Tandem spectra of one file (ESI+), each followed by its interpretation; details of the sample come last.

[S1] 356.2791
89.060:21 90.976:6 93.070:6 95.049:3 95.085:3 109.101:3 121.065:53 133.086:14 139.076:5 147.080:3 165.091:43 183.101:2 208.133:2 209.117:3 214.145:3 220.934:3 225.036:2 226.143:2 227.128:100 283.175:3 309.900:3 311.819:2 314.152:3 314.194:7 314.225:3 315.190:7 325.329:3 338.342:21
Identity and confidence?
Tentatively CC(C)(C)CC(C)(C)c1ccc(OCCOCCOCCO)cc1 (C20H34O4, [M+NH4]+). (p = 0.62). RT = 10.3 min.
Peak formulas, by exact mass: 93.070 C7H9+ | 121.065 C8H9O+ | 139.076 C8H11O2+ | 165.091 C10H13O2+ | 227.128 C12H19O4+
Chance of each structure for C20H34O4 [M+NH4]+: CC(C)(C)CC(C)(C)c1ccc(OCCOCCOCCO)cc1, p=62% | CCCCCC(C)(C)c1ccc(OCCOCCOCCO)cc1, p=6% | other, p=32%

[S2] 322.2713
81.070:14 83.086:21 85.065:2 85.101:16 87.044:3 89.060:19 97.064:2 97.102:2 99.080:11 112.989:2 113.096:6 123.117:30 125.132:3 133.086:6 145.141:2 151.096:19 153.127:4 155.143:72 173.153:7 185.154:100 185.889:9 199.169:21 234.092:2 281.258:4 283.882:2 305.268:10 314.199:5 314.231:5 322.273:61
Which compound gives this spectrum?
Fragments with one fitting formula: 173.153 C10H21O2+, 155.143 C10H19O+, 151.096 C6H15O4+, 133.086 C6H13O3+, 113.096 C7H13O+, 99.080 C6H11O+, 89.060 C4H9O2+, 85.101 C6H13+, 83.086 C6H11+, 81.070 C6H9+. RT = 10.3 min

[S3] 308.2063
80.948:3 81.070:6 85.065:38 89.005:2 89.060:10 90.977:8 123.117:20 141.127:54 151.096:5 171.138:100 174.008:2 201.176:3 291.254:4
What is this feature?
C14H30NO6+; most likely C14H26O6 as [M+NH4]+. No structure assigned. (p = 0.89). RT = 9.9 min.
Peak formulas, by exact mass: 81.070 C6H9+ | 85.065 C5H9O+ | 89.060 C4H9O2+ | 123.117 C9H15+ | 141.127 C9H17O+ | 151.096 C6H15O4+ | 171.138 C10H19O2+

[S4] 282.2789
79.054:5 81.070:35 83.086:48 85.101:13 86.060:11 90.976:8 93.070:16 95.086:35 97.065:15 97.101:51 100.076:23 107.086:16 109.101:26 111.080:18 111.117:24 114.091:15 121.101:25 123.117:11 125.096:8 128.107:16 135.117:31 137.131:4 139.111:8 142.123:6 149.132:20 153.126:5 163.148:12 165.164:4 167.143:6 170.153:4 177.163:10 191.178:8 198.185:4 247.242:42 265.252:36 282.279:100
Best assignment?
Tentatively the lipid FA 18:1 amide (C18H35NO, [M+H]+). (p = 0.52). RT = 10.1 min.
Peak formulas, by exact mass: 79.054 C6H7+ | 81.070 C6H9+ | 83.086 C6H11+ | 85.101 C6H13+ | 86.060 C4H8NO+ | 93.070 C7H9+ | 95.086 C7H11+ | 97.065 C6H9O+ | 97.101 C7H13+ | 100.076 C5H10NO+ | 107.086 C8H11+ | 109.101 C8H13+ | 111.080 C7H11O+ | 111.117 C8H15+ | 114.091 C6H12NO+ | 121.101 C9H13+ | 123.117 C9H15+ | 125.096 C8H13O+ | 128.107 C7H14NO+ | 135.117 C10H15+ | 139.111 C9H15O+ | 142.123 C8H16NO+ | 149.132 C11H17+ | 165.164 C12H21+ | 167.143 C11H19O+ | 170.153 C10H20NO+ | 198.185 C12H24NO+ loss of C6H12 | 247.242 C18H31+ loss of H2O + NH3 | 265.252 C18H33O+ loss of NH3 | 282.279 C18H36NO+ precursor

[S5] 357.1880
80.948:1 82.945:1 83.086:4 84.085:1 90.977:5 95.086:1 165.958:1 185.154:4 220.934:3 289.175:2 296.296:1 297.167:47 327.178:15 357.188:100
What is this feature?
C16H30NaO7+; most likely C16H30O7 as [M+Na]+. No structure assigned. (p = 0.74). RT = 10.2 min.
Peak formulas, by exact mass: 83.086 C6H11+ | 185.154 C11H21O2+ | 297.167 C14H26NaO5+ loss of C2H4O2 | 327.178 C15H28NaO6+ loss of CH2O | 357.188 C16H30NaO7+ precursor

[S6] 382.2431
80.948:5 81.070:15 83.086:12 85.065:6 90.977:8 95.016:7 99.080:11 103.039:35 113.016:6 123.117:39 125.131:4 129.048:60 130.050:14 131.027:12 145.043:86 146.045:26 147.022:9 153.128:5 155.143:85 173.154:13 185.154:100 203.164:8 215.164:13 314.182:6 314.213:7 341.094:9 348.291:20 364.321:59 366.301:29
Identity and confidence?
C17H36NO8+; most likely C17H32O8 as [M+NH4]+. No structure assigned. This scan alone may not settle the call. (p = 0.79). RT = 10.3 min.
Peak formulas, by exact mass: 81.070 C6H9+ | 83.086 C6H11+ | 85.065 C5H9O+ | 99.080 C6H11O+ | 103.039 C4H7O3+ | 123.117 C9H15+ | 153.128 C10H17O+ | 155.143 C10H19O+ | 173.154 C10H21O2+ | 185.154 C11H21O2+ | 203.164 C11H23O3+ | 215.164 C12H23O3+ | 314.182 C12H28NO8+ loss of C5H8

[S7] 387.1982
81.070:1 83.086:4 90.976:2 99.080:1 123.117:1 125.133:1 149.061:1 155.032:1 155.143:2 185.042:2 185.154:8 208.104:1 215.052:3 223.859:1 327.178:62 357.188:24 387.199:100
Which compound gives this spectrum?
Ion formula probably C17H32NaO8+. (p = 0.70). RT = 10.3 min.
Peak formulas, by exact mass: 83.086 C6H11+ | 185.154 C11H21O2+ | 215.052 C7H12NaO6+ | 327.178 C15H28NaO6+ loss of C2H4O2 | 357.188 C16H30NaO7+ loss of CH2O | 387.199 C17H32NaO8+ precursor

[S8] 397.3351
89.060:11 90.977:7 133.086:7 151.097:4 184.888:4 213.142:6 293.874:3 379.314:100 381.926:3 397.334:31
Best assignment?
Fragments with one fitting formula: 133.086 C6H13O3+, 89.060 C4H9O2+. RT = 10.3 min

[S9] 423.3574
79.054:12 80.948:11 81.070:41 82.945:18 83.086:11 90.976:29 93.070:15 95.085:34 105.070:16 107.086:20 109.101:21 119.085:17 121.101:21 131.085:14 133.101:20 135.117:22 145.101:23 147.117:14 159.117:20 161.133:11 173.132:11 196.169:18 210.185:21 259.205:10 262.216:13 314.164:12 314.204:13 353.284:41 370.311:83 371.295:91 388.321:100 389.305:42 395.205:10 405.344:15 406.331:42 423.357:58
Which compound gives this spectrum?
Composition C25H47N2O3+; not identified further. This scan alone may not settle the call. (p = 0.91). RT = 9.9 min.
Peak formulas, by exact mass: 79.054 C6H7+ | 81.070 C6H9+ | 83.086 C6H11+ | 93.070 C7H9+ | 95.085 C7H11+ | 105.070 C8H9+ | 107.086 C8H11+ | 109.101 C8H13+ | 119.085 C9H11+ | 121.101 C9H13+ | 131.085 C10H11+ | 133.101 C10H13+ | 135.117 C10H15+ | 145.101 C11H13+ | 147.117 C11H15+ | 159.117 C12H15+ | 161.133 C12H17+ | 173.132 C13H17+ | 196.169 C12H22NO+ | 210.185 C13H24NO+ | 370.311 C25H40NO+ loss of 2 H2O + NH3 | 388.321 C25H42NO2+ loss of H2O + NH3 | 406.331 C25H44NO3+ loss of NH3 | 423.357 C25H47N2O3+ precursor

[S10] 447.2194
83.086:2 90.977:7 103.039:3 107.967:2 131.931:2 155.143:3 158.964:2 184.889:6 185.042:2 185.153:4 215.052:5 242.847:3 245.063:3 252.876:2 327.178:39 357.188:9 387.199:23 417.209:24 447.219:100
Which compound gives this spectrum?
C19H36NaO10+; most likely C19H36O10 as [M+Na]+. No structure assigned. Another ion of the same compound would help confirm this. (p = 0.72). RT = 10.3 min.
Peak formulas, by exact mass: 83.086 C6H11+ | 103.039 C4H7O3+ | 155.143 C10H19O+ | 185.042 C6H10NaO5+ | 185.153 C11H21O2+ | 215.052 C7H12NaO6+ | 245.063 C8H14NaO7+ | 327.178 C15H28NaO6+ | 357.188 C16H30NaO7+ loss of C3H6O3 | 387.199 C17H32NaO8+ loss of C2H4O2 | 417.209 C18H34NaO9+ loss of CH2O | 447.219 C19H36NaO10+ precursor

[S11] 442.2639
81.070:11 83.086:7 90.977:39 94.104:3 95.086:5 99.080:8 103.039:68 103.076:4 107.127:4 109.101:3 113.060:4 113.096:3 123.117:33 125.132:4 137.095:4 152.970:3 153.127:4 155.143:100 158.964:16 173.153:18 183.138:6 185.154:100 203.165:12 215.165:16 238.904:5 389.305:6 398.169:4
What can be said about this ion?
C19H40NO10+; most likely C19H36O10 as [M+NH4]+. No structure assigned. (p = 0.84). RT = 10.4 min.
Peak formulas, by exact mass: 81.070 C6H9+ | 83.086 C6H11+ | 95.086 C7H11+ | 99.080 C6H11O+ | 103.039 C4H7O3+ | 123.117 C9H15+ | 137.095 C9H13O+ | 153.127 C10H17O+ | 155.143 C10H19O+ | 173.153 C10H21O2+ | 183.138 C11H19O2+ | 185.154 C11H21O2+ | 203.165 C11H23O3+ | 215.165 C12H23O3+

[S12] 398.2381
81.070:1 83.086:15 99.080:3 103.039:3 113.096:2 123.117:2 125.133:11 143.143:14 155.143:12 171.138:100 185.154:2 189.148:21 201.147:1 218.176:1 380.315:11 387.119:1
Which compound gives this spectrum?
Tentative formulas, best first: C17H36NO9+ (score 0.53, explains 88%). Top candidate: [M+NH4]+ of C17H32O9. If C17H36NO9+: fragment formulas: 189.148 C10H21O3+, 171.138 C10H19O2+, 155.143 C10H19O+, 143.143 C9H19O+, 125.133 C9H17+, 83.086 C6H11+. RT = 10.2 min

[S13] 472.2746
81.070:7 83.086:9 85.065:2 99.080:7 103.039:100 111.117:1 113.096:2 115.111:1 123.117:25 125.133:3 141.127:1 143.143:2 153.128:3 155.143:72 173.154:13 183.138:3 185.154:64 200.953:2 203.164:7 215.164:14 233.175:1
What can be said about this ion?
C20H42NO11+; most likely C20H38O11 as [M+NH4]+. No structure assigned. (p = 0.86). RT = 10.3 min.
Peak formulas, by exact mass: 81.070 C6H9+ | 83.086 C6H11+ | 99.080 C6H11O+ | 103.039 C4H7O3+ | 123.117 C9H15+ | 155.143 C10H19O+ | 173.154 C10H21O2+ | 185.154 C11H21O2+ | 203.164 C11H23O3+ | 215.164 C12H23O3+

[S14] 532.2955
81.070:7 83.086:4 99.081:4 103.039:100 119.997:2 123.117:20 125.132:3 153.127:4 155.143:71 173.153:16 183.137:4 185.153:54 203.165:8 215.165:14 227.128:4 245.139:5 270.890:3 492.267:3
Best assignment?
Fragments with one fitting formula: 155.143 C10H19O+, 123.117 C9H15+, 103.039 C4H7O3+, 81.070 C6H9+. RT = 10.4 min

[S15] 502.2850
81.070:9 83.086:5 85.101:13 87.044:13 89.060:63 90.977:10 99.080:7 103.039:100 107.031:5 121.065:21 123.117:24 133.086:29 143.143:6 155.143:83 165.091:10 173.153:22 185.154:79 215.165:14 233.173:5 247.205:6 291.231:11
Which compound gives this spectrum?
C21H44NO12+; most likely C21H40O12 as [M+NH4]+. No structure assigned. (p = 0.85). RT = 10.4 min.
Peak formulas, by exact mass: 81.070 C6H9+ | 83.086 C6H11+ | 85.101 C6H13+ | 87.044 C4H7O2+ | 89.060 C4H9O2+ | 99.080 C6H11O+ | 103.039 C4H7O3+ | 121.065 C8H9O+ | 123.117 C9H15+ | 133.086 C6H13O3+ | 143.143 C9H19O+ | 155.143 C10H19O+ | 165.091 C10H13O2+ | 173.153 C10H21O2+ | 185.154 C11H21O2+ | 215.165 C12H23O3+ | 247.205 C17H27O+ | 291.231 C19H31O2+

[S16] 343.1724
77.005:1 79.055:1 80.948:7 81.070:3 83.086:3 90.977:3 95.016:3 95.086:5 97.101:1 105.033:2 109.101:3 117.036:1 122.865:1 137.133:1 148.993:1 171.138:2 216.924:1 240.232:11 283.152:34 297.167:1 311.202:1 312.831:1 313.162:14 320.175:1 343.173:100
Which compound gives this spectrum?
C15H28NaO7+; most likely C15H28O7 as [M+Na]+. No structure assigned. Another ion of the same compound would help confirm this. (p = 0.90). RT = 10.1 min.
Peak formulas, by exact mass: 81.070 C6H9+ | 83.086 C6H11+ | 95.086 C7H11+ | 105.033 C7H5O+ | 109.101 C8H13+ | 171.138 C10H19O2+ | 283.152 C13H24NaO5+ loss of C2H4O2 | 313.162 C14H26NaO6+ loss of CH2O | 343.173 C15H28NaO7+ precursor

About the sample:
MS platform: Q Exactive
Run details: run type: blank; method: Q Exactive
Study: 220420 CCEP2107JA EnvMetabOrbi
